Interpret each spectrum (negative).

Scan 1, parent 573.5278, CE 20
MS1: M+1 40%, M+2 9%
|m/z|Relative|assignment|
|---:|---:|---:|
|529.536|100|C37H69O- loss of CO2|
|530.539|66||
|531.514|26|C36H67O2- loss of C2H2O|
|532.513|4||
|573.524|44||
Call: Likely formula C38H70O3 ([M-H]-, ion C38H69O3-). Estimated probability 0.84. RT = 425 s.
Structure candidates for C38H70O3 [M-H]-, most likely first: CCCCCCCCCCCCCCCCCCCCCCCCCCCCCCCCCc1cc(O)cc(=O)o1 (in silico), p=0.13 | none of these, p=0.87

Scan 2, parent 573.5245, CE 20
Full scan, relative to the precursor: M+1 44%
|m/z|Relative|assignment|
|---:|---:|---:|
|520.279|9||
|529.538|100|C37H69O- loss of CO2|
|530.535|48||
|531.530|31||
|532.513|8||
|573.524|69|precursor|
Call: Likely formula C38H70O3 ([M-H]-, ion C38H69O3-). Estimated probability 0.87. RT = 425 s.
Structure candidates for C38H70O3 [M-H]-, most likely first: CCCCCCCCCCCCCCCCCCCCCCCCCCCCCCCCCc1cc(O)cc(=O)o1 (in silico), p=0.13 | none of these, p=0.87

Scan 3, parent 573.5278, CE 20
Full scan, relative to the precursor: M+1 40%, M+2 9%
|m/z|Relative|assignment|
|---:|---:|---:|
|529.536|100|C37H69O- loss of CO2|
|530.544|44||
|531.524|24||
|531.561|6||
|532.518|10||
|573.525|52|precursor|
Call: Likely formula C38H70O3 ([M-H]-, ion C38H69O3-). Estimated probability 0.88. RT = 425 s.
Structure candidates for C38H70O3 [M-H]-, most likely first: CCCCCCCCCCCCCCCCCCCCCCCCCCCCCCCCCc1cc(O)cc(=O)o1 (in silico), p=0.13 | none of these, p=0.87

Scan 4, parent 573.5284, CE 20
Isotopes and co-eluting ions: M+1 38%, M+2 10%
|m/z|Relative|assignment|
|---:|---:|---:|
|529.536|100|C37H69O- loss of CO2|
|530.535|37||
|531.522|35||
|531.562|6||
|532.520|11||
|573.528|40|precursor|
Call: Likely formula C38H70O3 ([M-H]-, ion C38H69O3-). Estimated probability 0.88. RT = 426 s.
Structure candidates for C38H70O3 [M-H]-, most likely first: CCCCCCCCCCCCCCCCCCCCCCCCCCCCCCCCCc1cc(O)cc(=O)o1 (in silico), p=0.13 | none of these, p=0.87

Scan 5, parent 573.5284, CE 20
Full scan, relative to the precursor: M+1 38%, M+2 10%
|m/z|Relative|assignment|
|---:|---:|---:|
|529.537|100|C37H69O- loss of CO2|
|530.541|35||
|531.516|10|C36H67O2- loss of C2H2O|
|532.526|14||
|573.528|41|precursor|
Call: Likely formula C38H70O3 ([M-H]-, ion C38H69O3-). Estimated probability 0.88. RT = 427 s.
Structure candidates for C38H70O3 [M-H]-, most likely first: CCCCCCCCCCCCCCCCCCCCCCCCCCCCCCCCCc1cc(O)cc(=O)o1 (in silico), p=0.13 | none of these, p=0.87

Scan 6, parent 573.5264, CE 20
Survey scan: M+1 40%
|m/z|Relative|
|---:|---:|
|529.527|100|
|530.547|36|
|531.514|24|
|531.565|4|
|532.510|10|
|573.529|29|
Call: Reads as inorganic or metal-containing ion. Estimated probability 0.80. RT = 427 s

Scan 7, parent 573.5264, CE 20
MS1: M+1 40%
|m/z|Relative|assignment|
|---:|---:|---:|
|529.537|100|C37H69O- loss of CO2|
|530.533|56||
|531.511|34||
|532.527|12||
|573.526|73|precursor|
Call: Likely formula C38H70O3 ([M-H]-, ion C38H69O3-). Estimated probability 0.84. RT = 427 s.
Structure candidates for C38H70O3 [M-H]-, most likely first: CCCCCCCCCCCCCCCCCCCCCCCCCCCCCCCCCc1cc(O)cc(=O)o1 (in silico), p=0.13 | none of these, p=0.87

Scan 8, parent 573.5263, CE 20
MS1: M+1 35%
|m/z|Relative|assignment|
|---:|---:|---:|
|529.540|100|C37H69O- loss of CO2|
|530.539|36||
|531.497|5||
|531.527|16||
|532.511|11||
|573.523|40|precursor|
Call: Likely formula C38H70O3 ([M-H]-, ion C38H69O3-). Estimated probability 0.87. RT = 426 s.
Structure candidates for C38H70O3 [M-H]-, most likely first: CCCCCCCCCCCCCCCCCCCCCCCCCCCCCCCCCc1cc(O)cc(=O)o1 (in silico), p=0.13 | none of these, p=0.87

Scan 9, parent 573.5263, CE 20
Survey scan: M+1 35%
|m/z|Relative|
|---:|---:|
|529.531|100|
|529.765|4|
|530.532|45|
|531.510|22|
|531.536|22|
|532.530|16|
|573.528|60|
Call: Ion formula probably C38H69O3-. This scan alone may not settle the call. RT = 426 s

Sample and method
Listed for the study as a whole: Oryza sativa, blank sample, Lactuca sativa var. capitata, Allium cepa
Instrument: Waters Xevo G2 Q-Tof
Sample: organism: Cichorium intybus; growth med: soil (promix and vermiculite); cultivar: Trevino
Data set: Food lipidomics for 155 agricultural plant products
Repository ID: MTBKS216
